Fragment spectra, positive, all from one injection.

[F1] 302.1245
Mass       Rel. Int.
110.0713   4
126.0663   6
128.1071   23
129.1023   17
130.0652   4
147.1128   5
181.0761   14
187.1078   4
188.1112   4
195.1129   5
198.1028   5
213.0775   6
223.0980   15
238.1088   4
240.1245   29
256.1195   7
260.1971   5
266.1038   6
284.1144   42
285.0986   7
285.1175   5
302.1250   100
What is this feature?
Ion formula probably C14H16N5O3+. Retention 0.7 min.
Assigned peaks: 110.0713 C5H8N3+; 126.0663 C5H8N3O+; 130.0652 C9H8N+; 181.0761 C12H9N2+; 198.1028 C12H12N3+; 213.0775 C11H9N4O+; 223.0980 C13H11N4+; 238.1088 C13H12N5+; 240.1245 C13H14N5+; 256.1195 C13H14N5O+; 266.1038 C14H12N5O+; 284.1144 C14H14N5O2+; 285.0986 C14H13N4O3+; 302.1250 precursor

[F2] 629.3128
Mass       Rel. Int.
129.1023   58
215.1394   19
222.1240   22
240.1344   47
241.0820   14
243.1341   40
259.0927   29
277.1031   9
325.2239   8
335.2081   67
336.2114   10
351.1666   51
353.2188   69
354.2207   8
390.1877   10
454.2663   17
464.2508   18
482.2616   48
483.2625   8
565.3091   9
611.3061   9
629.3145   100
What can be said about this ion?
Likely formula C27H44N6O11 ([M+H]+, ion C27H45N6O11+). Retention 1.7 min.
Assigned peaks: 215.1394 C10H19N2O3+; 222.1240 C11H16N3O2+; 240.1344 C11H18N3O3+; 241.0820 C10H13N2O5+; 243.1341 C11H19N2O4+; 259.0927 C10H15N2O6+; 277.1031 C10H17N2O7+; 325.2239 C16H29N4O3+; 335.2081 C17H27N4O3+; 353.2188 C17H29N4O4+; 390.1877 C16H28N3O8+; 611.3061 C27H43N6O10+; 629.3145 precursor

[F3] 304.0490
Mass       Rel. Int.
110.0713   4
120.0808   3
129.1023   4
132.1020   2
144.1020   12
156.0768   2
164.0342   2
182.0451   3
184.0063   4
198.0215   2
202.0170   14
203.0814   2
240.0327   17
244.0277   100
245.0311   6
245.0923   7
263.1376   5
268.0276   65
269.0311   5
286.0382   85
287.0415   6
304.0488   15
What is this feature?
Likely formula C11H13NO7S ([M+H]+, ion C11H14NO7S+). Retention 1.8 min.
Assigned peaks: 184.0063 C7H6NO3S+; 202.0170 C7H8NO4S+; 240.0327 C10H10NO4S+; 244.0277 C9H10NO5S+; 268.0276 C11H10NO5S+; 286.0382 C11H12NO6S+; 304.0488 precursor

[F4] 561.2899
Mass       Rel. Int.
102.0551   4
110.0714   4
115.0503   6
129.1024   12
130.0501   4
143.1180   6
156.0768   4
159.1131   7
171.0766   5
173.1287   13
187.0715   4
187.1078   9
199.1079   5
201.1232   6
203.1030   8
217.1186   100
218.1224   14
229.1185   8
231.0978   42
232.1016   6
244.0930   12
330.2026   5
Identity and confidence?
Small ions: 173.1287 C8H17N2O2+, 171.0766 C7H11N2O3+, 159.1131 C7H15N2O2+, 143.1180 C7H15N2O+, 115.0503 C4H7N2O2+. Retention 2.0 min.

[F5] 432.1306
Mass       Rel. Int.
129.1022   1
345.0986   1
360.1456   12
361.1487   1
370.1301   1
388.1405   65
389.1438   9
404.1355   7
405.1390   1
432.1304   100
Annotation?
Neutral losses: CO to 404.1355, CO2 to 388.1405. Retention 2.6 min.

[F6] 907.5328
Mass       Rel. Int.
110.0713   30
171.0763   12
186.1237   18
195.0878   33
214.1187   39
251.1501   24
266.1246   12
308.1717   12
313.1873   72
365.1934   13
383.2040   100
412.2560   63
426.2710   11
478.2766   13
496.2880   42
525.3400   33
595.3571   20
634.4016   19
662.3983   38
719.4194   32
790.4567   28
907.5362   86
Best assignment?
Small ions: 171.0763 C7H11N2O3+, 110.0713 C5H8N3+. Retention 2.7 min.

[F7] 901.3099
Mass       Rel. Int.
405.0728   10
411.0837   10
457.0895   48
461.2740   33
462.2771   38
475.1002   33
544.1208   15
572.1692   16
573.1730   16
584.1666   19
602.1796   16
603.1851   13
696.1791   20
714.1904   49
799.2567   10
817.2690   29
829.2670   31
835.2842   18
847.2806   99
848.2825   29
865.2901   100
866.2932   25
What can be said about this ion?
Neutral losses: 2 H2O to 865.2901, 3 H2O to 847.2806. Retention 2.8 min.

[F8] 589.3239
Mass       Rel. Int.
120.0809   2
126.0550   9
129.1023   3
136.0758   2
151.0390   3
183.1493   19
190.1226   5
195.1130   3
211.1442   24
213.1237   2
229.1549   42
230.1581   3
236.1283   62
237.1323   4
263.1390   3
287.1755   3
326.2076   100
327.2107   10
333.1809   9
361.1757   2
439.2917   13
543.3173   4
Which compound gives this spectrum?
Small ions: 126.0550 C6H8NO2+. Ranked ion formulas (unconfirmed): C30H45N4O8+ (score 0.36, explains 93%). Retention 3.4 min.

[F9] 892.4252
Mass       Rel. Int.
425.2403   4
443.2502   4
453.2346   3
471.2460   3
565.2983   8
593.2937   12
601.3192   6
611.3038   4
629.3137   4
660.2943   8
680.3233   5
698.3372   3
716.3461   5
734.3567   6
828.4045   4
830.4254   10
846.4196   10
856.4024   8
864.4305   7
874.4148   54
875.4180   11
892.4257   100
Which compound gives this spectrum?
Neutral losses: H2O to 874.4148, CO to 864.4305, 2 H2O to 856.4024, CH2O2 to 846.4196. Retention 3.5 min.

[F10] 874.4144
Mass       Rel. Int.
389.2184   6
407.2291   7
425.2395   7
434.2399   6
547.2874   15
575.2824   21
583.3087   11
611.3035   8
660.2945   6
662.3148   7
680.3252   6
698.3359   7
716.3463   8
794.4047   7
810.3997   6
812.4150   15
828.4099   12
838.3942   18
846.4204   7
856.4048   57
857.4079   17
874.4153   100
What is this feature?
Neutral losses: H2O to 856.4048, CO to 846.4204, 2 H2O to 838.3942, CH2O2 to 828.4099. Retention 3.8 min.

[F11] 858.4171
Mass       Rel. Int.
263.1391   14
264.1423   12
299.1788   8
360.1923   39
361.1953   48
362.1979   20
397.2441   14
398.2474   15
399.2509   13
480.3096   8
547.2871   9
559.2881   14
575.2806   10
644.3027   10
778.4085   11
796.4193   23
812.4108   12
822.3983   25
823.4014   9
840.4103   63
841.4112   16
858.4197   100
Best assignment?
Neutral losses: 2 H2O to 822.3983, CH2O2 to 812.4108. Retention 3.8 min.

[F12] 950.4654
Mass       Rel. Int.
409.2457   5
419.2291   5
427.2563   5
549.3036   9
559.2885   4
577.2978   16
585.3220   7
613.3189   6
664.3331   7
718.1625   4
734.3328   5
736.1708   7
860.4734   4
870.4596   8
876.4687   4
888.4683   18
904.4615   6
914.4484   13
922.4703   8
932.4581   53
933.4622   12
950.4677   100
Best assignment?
Neutral losses: CO to 922.4703, CH2O2 to 904.4615. Retention 4.0 min.

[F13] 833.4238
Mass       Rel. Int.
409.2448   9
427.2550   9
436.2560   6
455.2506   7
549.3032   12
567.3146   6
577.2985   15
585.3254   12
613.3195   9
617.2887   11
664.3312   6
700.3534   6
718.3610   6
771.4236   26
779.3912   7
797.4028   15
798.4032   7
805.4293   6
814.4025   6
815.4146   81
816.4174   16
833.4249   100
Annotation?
Neutral losses: H2O to 815.4146, 2 H2O to 797.4028. Retention 4.1 min.

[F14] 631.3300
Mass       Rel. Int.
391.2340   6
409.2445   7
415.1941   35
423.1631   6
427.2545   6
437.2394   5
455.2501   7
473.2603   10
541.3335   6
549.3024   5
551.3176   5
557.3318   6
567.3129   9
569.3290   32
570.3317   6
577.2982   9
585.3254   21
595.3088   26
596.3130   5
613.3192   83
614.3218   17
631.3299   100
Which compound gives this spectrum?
Neutral losses: H2O to 613.3192, 2 H2O to 595.3088, CH2O2 to 585.3254, CH2O2 + H2O to 567.3129. Ranked ion formulas (unconfirmed): C36H44FN4O5+ (score 0.66, explains 94%). The first would be C36H43FN4O5 as [M+H]+. Assuming C36H44FN4O5+: fragments: 613.3192 C36H42FN4O4+, 595.3088 C36H40FN4O3+, 585.3254 C35H42FN4O3+, 577.2982 C36H38FN4O2+, 569.3290 C35H42FN4O2+, 567.3129 C35H40FN4O2+, 541.3335 C34H42FN4O+, 437.2394 C30H30FN2+, 427.2545 C29H32FN2+, 415.1941 C25H24FN4O+, 409.2445 C20H33N4O5+. Retention 4.1 min.

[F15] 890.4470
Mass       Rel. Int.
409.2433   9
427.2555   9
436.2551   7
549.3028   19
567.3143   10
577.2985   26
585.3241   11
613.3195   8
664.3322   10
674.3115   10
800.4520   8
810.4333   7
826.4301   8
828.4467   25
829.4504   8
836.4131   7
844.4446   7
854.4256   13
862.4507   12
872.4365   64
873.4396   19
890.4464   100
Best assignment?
Neutral losses: H2O to 872.4365, CO to 862.4507, 2 H2O to 854.4256, CH2O2 + H2O to 826.4301. Retention 4.2 min.

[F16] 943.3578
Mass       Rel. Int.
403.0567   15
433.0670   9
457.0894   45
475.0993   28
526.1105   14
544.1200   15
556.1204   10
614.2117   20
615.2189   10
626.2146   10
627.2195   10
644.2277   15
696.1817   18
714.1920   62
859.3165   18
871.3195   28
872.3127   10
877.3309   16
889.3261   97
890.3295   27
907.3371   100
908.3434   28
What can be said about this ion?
Neutral losses: 2 H2O to 907.3371, 3 H2O to 889.3261. Retention 4.2 min.

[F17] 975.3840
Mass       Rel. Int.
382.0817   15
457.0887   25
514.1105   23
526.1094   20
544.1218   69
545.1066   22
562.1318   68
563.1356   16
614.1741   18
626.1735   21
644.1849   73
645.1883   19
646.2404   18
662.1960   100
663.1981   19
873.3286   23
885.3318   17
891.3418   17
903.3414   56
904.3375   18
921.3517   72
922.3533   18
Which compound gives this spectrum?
Neutral losses: 3 H2O to 921.3517. Retention 4.4 min.

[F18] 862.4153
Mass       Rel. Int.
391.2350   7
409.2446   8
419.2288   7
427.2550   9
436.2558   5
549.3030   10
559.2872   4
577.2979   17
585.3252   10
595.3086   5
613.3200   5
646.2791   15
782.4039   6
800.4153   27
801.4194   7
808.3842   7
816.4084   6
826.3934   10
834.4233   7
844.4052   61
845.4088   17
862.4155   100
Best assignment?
Ion formula probably C51H60NO11+. Retention 4.4 min.
Assigned peaks: 391.2350 C22H33NO5+•; 409.2446 C19H37O9+; 419.2288 C20H35O9+; 427.2550 C19H39O10+; 436.2558 C20H38NO9+; 549.3030 C40H39NO+•; 577.2979 C41H39NO2+•; 646.2791 C40H40NO7+; 782.4039 C50H56NO7+; 800.4153 C50H58NO8+; 808.3842 C51H54NO8+; 816.4084 C50H58NO9+; 826.3934 C51H56NO9+; 834.4233 C50H60NO10+; 844.4052 C51H58NO10+; 862.4155 precursor

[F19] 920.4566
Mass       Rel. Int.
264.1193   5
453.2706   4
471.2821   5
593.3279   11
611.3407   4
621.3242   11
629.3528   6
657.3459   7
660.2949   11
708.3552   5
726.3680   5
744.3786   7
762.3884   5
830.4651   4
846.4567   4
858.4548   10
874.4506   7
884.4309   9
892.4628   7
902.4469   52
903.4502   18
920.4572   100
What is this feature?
Neutral losses: H2O to 902.4469, CO to 892.4628, CH2O2 to 874.4506. Retention 4.4 min.

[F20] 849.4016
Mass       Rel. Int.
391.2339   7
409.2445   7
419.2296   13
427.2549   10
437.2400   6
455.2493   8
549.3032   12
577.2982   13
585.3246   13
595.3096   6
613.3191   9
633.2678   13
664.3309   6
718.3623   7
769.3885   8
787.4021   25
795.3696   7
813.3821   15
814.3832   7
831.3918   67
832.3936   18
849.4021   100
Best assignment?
Neutral losses: H2O to 831.3918, 2 H2O to 813.3821, 3 H2O to 795.3696. Retention 4.5 min.

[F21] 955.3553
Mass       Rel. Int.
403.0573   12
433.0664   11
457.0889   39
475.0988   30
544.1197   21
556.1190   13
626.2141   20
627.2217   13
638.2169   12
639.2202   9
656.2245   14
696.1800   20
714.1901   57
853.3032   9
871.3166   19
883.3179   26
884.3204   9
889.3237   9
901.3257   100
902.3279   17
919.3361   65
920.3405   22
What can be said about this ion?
Neutral losses: 2 H2O to 919.3361, 3 H2O to 901.3257. Retention 4.5 min.

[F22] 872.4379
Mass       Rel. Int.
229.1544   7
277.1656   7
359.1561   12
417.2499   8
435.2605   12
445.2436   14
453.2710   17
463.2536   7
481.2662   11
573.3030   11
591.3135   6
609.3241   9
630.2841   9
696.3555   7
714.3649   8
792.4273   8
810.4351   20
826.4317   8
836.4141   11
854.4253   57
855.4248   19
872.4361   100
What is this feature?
Neutral losses: H2O to 854.4253, CH2O2 to 826.4317. Retention 4.6 min.

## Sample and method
Species: Pseudomonas sp. GV012
Mass spectrometer: Q Exactive
Preparation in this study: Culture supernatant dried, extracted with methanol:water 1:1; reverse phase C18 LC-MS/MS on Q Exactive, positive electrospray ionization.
Sample: extract: methanol-water (1:1); medium: R2A; material: culture supernatant; method: C18 reverse phase, positive mode, Q Exactive; strain: Pseudomonas sp. GV012
Study: Populus trees 153 microbial isolates
Keywords: Populus tree, Plant-microbiome
